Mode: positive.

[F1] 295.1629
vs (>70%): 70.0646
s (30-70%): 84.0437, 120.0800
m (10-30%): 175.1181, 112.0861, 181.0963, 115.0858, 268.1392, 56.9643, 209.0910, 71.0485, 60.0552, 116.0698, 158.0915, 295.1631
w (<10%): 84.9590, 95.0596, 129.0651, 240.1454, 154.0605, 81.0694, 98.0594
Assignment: Low-mass fragments fit 158.0915 C6H12N3O2+, 120.0800 C8H10N+, 116.0698 C5H10NO2+, 115.0858 C5H11N2O+, 112.0861 C5H10N3+, 84.0437 C4H6NO+, 71.0485 C4H7O+, 70.0646 C4H8N+. Eluted at 373 s.

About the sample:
Source: Homo sapiens
Instrument: Orbitrap Fusion Lumos
Study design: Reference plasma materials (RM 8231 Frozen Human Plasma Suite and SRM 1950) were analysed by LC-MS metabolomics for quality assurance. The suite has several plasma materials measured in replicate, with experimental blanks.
Method: C18 HSS T3, positive mode
Extract: cold ethanol protein precipitation
Group: suite 3 material C
Material: plasma (NIST RM 8231 suite)
Data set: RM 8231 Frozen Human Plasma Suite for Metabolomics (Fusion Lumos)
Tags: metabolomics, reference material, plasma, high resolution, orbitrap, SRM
